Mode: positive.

{"spectrum": "F1", "selectedIonMz": 369.1988, "ms2": {"369.200": [100, "C22H29N2OS+ (precursor)"], "313.137": [34, "C18H21N2OS+ (loss of C4H8)"], "163.032": [23, "C8H7N2S+"], "164.039": 11, "191.144": [9, "C13H19O+"], "314.136": 9, "257.075": [6, "C14H13N2OS+"], "165.048": 4, "121.064": [2, "C8H9O+"], "192.145": 2, "183.061": 2, "268.264": 2, "149.091": 2, "209.085": 2, "237.111": 1, "181.040": 1, "315.266": 1}}
Assignment: Ion C22H29N2OS+, likely [M+H]+ of C22H28N2OS; structure open. It comes off at 6.0 min.

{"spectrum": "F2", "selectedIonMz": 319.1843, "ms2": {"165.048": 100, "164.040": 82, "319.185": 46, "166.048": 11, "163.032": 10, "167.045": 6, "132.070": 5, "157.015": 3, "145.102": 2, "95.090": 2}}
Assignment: Tentative formulas, best first: C18H27N2OS+ (score 0.13, explains 68%). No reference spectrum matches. It comes off at 6.3 min.

{"spectrum": "F3", "selectedIonMz": 324.2892, "ms2": {"264.270": [100, "C18H34N+ (loss of C2H4O2)"], "265.272": 23, "252.270": 11, "82.066": [5, "C5H8N+"], "282.279": 4, "79.057": 3, "266.272": 2, "95.086": 2, "264.228": 2, "96.081": 2, "253.270": 2, "67.057": 1, "267.118": 1, "109.100": 1, "265.102": 1, "306.279": 1, "123.041": 1, "93.068": 1, "283.277": 1, "83.084": 1}}
Assignment: Tentatively the lipid Cer 20:1;O2 (C20H39NO3, [M+H-H2O]+). This scan alone may not settle the call. It comes off at 6.9 min.

{"spectrum": "F4", "selectedIonMz": 324.2901, "ms2": {"264.268": [100, "C18H34N+ (loss of C2H4O2)"], "265.270": 19, "252.270": 15, "82.067": 7, "282.284": 5, "96.082": 4, "264.214": 2, "164.047": 2, "253.098": 2, "121.064": 2, "135.116": 2}}
Assignment: Tentatively the lipid Cer 20:1;O2 (C20H39NO3, [M+H-H2O]+). This scan alone may not settle the call. It comes off at 7.0 min.

{"spectrum": "F5", "selectedIonMz": 342.3011, "ms2": {"264.269": [100, "C18H34N+ (loss of C2H6O3)"], "265.271": 22, "252.269": [10, "C17H34N+ (loss of C3H6O3)"], "82.066": 3, "282.279": 3, "266.277": 2, "253.271": 2, "135.116": 2, "96.081": 1, "107.087": 1, "93.071": 1}}
Assignment: Likely the lipid Cer 20:1;O2 (C20H39NO3, [M+H]+). It comes off at 7.1 min.

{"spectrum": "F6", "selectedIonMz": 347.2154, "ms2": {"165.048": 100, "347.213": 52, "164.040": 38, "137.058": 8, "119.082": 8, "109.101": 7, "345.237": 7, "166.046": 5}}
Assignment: By mass alone: 119.082 C4H11N2O2+, 109.101 C8H13+. No formula scored well. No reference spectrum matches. It comes off at 7.1 min.

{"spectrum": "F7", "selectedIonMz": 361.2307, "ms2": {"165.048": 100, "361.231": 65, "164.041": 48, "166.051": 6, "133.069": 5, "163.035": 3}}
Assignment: Tentative formulas, best first: C21H33N2OS+ (score 0.18, explains 82%). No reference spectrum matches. It comes off at 7.4 min.

{"spectrum": "F8", "selectedIonMz": 475.2973, "ms2": {"251.047": [100, "C12H12O4P+"], "307.111": [75, "C16H20O4P+"], "363.172": [74, "C20H28O4P+"], "252.049": 19, "364.178": 18, "165.048": 17, "308.115": 13, "123.042": 9, "179.026": 5, "403.279": 4, "475.296": [4, "C28H44O4P+ (precursor)"]}}
Assignment: Ion C28H44O4P+, likely [M+H]+ of C28H43O4P; structure open. It comes off at 8.1 min.
Candidates for C28H43O4P [M+H]+, with the chance of each: bis(2,4-ditert-butylphenyl) hydrogen phosphate, CC(C)(C)c1ccc(OP(=O)(O)Oc2ccc(C(C)(C)C)cc2C(C)(C)C)c(C(C)(C)C)c1 (30%); bis(2,6-ditert-butylphenyl) hydrogen phosphate, CC(C)(C)c1cccc(C(C)(C)C)c1OP(=O)(O)Oc1c(C(C)(C)C)cccc1C(C)(C)C (7%); CC(C)(C)CC(C)(C)c1ccc(OP(=O)(O)Oc2ccc(C(C)(C)CC(C)(C)C)cc2)cc1 (4%); bis(3,5-ditert-butylphenyl) hydrogen phosphate, CC(C)(C)c1cc(OP(=O)(O)Oc2cc(C(C)(C)C)cc(C(C)(C)C)c2)cc(C(C)(C)C)c1 (3%); not listed (56%)

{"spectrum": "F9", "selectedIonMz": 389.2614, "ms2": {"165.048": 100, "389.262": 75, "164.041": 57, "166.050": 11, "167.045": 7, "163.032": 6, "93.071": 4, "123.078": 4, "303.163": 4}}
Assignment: Tentative formulas, best first: C23H37N2OS+ (score 0.12, explains 63%). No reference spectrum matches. It comes off at 8.1 min.

{"spectrum": "F10", "selectedIonMz": 637.3044, "ms2": {"581.244": [100, "C29H43O8P2+ (loss of C4H8)"], "582.251": [33, "C29H44O8P2+•"], "393.085": [32, "C15H23O8P2+"], "525.183": [31, "C25H35O8P2+"], "637.310": [28, "C33H51O8P2+ (precursor)"], "337.025": [27, "C11H15O8P2+"], "469.114": 10, "147.117": [8, "C11H15+"], "583.251": 6, "123.043": 6, "526.189": 5, "209.081": [5, "C11H13O4+"], "394.085": 5, "470.125": 4, "295.098": 4, "527.185": 4, "635.345": 4, "193.082": 3, "306.120": 3, "251.128": 3, "137.094": 3, "283.112": 3, "634.452": 3, "367.181": 3}}
Assignment: Best ion formula, uncertain: C33H51O8P2+. It comes off at 8.1 min.
Candidates for C33H50O8P2 [M+H]+, with the chance of each: CC(C)(C)c1ccc(OP2(=O)OCC3(CO2)COP(=O)(Oc2ccc(C(C)(C)C)cc2C(C)(C)C)OC3)c(C(C)(C)C)c1 (47%); not listed (53%)

{"spectrum": "F11", "selectedIonMz": 565.5675, "ms2": {"282.280": [100, "C18H36NO+"], "310.310": [92, "C20H40NO+"], "311.317": 28, "299.309": 19, "327.337": [18, "C20H43N2O+"], "283.284": 15, "309.325": 15, "123.041": 9, "281.297": 9, "225.105": 8, "237.110": 8, "283.116": 8, "563.318": 7, "328.339": 7, "263.158": 7, "379.164": 5, "249.109": 5, "197.079": 5, "235.134": 5, "339.177": 5, "333.159": 5, "165.046": 5, "269.145": 4, "321.203": 4}}
Assignment: Likely N-[2-(hexadecanoylamino)ethyl]octadecanamide, CCCCCCCCCCCCCCCCCC(=O)NCCNC(=O)CCCCCCCCCCCCCCC or a close isomer (C36H72N2O2, [M+H]+). Class: Fatty Acyls. This scan alone may not settle the call. It comes off at 9.0 min.
Candidates for C36H72N2O2 [M+H]+, with the chance of each: N-[2-(hexadecanoylamino)ethyl]octadecanamide, CCCCCCCCCCCCCCCCCC(=O)NCCNC(=O)CCCCCCCCCCCCCCC (74%); not listed (26%)

{"spectrum": "F12", "selectedIonMz": 885.3677, "ms2": {"885.366": [100, "C53H59O8P2+ (precursor)"], "119.085": [66, "C9H11+"], "767.289": [47, "C44H49O8P2+"], "807.321": [34, "C47H53O8P2+ (loss of C6H6)"], "768.294": [27, "C51H46O3P2+•"], "689.248": [21, "C45H38O5P+"], "649.212": [21, "C35H39O8P2+"], "808.325": 21, "690.251": 13, "769.300": [9, "C51H47O3P2+"], "809.338": [9, "C47H55O8P2+ (loss of C6H4)"], "91.055": [7, "C7H7+"], "495.131": 5, "120.090": 5, "650.208": 5, "729.267": 5, "313.185": 5, "323.152": 4, "455.097": 4, "397.163": 4, "223.089": 4, "651.217": 4, "377.060": 4, "123.043": 3, "571.163": [3, "C29H33O8P2+"], "345.132": 3, "407.243": 3, "475.214": 3, "385.182": [3, "C26H25O3+"], "767.219": 3, "197.074": 3, "237.108": 3, "531.134": [3, "C26H29O8P2+"], "293.138": [3, "C16H21O5+"], "496.137": 3}}
Assignment: Tentatively CC(C)(c1ccccc1)c1ccc(OP2(=O)OCC3(CO2)COP(=O)(Oc2ccc(C(C)(C)c4ccccc4)cc2C(C)(C)c2ccccc2)OC3)c(C(C)(C)c2ccccc2)c1 (C53H58O8P2, [M+H]+). It comes off at 9.0 min.
Candidates for C53H58O8P2 [M+H]+, with the chance of each: CC(C)(c1ccccc1)c1ccc(OP2(=O)OCC3(CO2)COP(=O)(Oc2ccc(C(C)(C)c4ccccc4)cc2C(C)(C)c2ccccc2)OC3)c(C(C)(C)c2ccccc2)c1 (54%); not listed (46%)

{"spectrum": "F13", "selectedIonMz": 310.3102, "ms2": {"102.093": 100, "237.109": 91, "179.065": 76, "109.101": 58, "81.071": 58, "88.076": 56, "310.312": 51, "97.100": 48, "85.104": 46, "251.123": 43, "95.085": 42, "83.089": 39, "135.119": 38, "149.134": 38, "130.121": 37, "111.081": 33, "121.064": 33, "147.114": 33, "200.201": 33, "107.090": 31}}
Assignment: Best ion formula, uncertain: C20H40NO+. This scan alone may not settle the call. It comes off at 9.1 min.

{"spectrum": "F14", "selectedIonMz": 565.5674, "ms2": {"282.280": [100, "C18H36NO+"], "310.311": [88, "C20H40NO+"], "311.315": 28, "327.335": 28, "299.305": [25, "C18H39N2O+"], "283.283": 20, "309.328": [20, "C20H41N2+"], "281.294": 20, "237.110": 7, "193.081": 6, "565.564": [6, "C36H73N2O2+ (precursor)"], "295.152": 6, "328.334": 5, "563.309": 5, "293.137": 5, "279.157": 5, "225.070": 5, "209.080": 5, "323.145": 4, "300.310": 4, "283.121": 4, "311.146": 4, "95.087": 4, "261.144": 4, "563.411": 4, "165.054": 4, "251.090": 4, "310.262": 3, "235.096": 3}}
Assignment: Likely N-[2-(hexadecanoylamino)ethyl]octadecanamide, CCCCCCCCCCCCCCCCCC(=O)NCCNC(=O)CCCCCCCCCCCCCCC or a close isomer (C36H72N2O2, [M+H]+). Class: Fatty Acyls. This scan alone may not settle the call. It comes off at 9.1 min.
Candidates for C36H72N2O2 [M+H]+, with the chance of each: N-[2-(hexadecanoylamino)ethyl]octadecanamide, CCCCCCCCCCCCCCCCCC(=O)NCCNC(=O)CCCCCCCCCCCCCCC (73%); not listed (27%)

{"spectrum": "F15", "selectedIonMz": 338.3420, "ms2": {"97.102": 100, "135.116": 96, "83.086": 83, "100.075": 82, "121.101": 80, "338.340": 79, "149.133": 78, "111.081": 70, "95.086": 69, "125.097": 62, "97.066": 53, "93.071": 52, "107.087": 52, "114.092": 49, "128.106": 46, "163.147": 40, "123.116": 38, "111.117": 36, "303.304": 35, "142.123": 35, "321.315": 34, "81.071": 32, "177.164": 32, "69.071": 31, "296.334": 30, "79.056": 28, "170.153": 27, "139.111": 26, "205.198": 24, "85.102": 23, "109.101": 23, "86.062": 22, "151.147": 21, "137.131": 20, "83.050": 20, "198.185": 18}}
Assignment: Mass differences fit NH3 to 321.315. Tentative formulas, best first: C22H44NO+ (score 0.86, explains 73%). If right, neutral C22H43NO, [M+H]+. Under C22H44NO+: assigned ions: 321.315 C22H41O+, 303.304 C22H39+, 198.185 C12H24NO+, 177.164 C13H21+, 163.147 C12H19+, 149.133 C11H17+, 142.123 C8H16NO+, 139.111 C9H15O+, 135.116 C10H15+, 125.097 C8H13O+, 121.101 C9H13+, 114.092 C6H12NO+, 111.117 C8H15+, 111.081 C7H11O+, 109.101 C8H13+, 107.087 C8H11+, 100.075 C5H10NO+, 97.102 C7H13+, 95.086 C7H11+, 93.071 C7H9+, 85.102 C6H13+, 83.086 C6H11+, 83.050 C5H7O+. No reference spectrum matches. It comes off at 9.1 min.

{"spectrum": "F16", "selectedIonMz": 565.5679, "ms2": {"310.312": [100, "C20H40NO+"], "282.280": [99, "C18H36NO+"], "309.328": [24, "C20H41N2+"], "327.334": 23, "299.305": 21, "311.314": 21, "281.296": [21, "C18H37N2+"], "283.283": 20, "123.042": 14, "565.560": 13, "237.110": 9, "328.338": 8, "209.080": 7, "300.311": 7, "295.151": 6, "223.092": 5, "284.282": 5, "311.144": 4, "563.376": 4, "137.059": [4, "C8H9O2+"], "165.051": 4, "279.125": 4, "207.137": 4, "319.195": 4, "197.072": 4, "251.086": 4, "251.129": 4, "562.344": 4}}
Assignment: [M+H]+ of C36H72N2O2; a weak lead is N-[2-(hexadecanoylamino)ethyl]octadecanamide, CCCCCCCCCCCCCCCCCC(=O)NCCNC(=O)CCCCCCCCCCCCCCC or something close to it. This scan alone may not settle the call. It comes off at 9.1 min.
Candidates for C36H72N2O2 [M+H]+, with the chance of each: N-[2-(hexadecanoylamino)ethyl]octadecanamide, CCCCCCCCCCCCCCCCCC(=O)NCCNC(=O)CCCCCCCCCCCCCCC (70%); not listed (30%)

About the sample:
Source: Ceratotherium simum simum
Instrument: maXis
Preparation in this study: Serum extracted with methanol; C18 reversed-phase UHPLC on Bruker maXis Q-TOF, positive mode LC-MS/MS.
Material: serum
Extract: methanol
Treatment: digested
Title: SD Zoo - Rhino serum - 2020
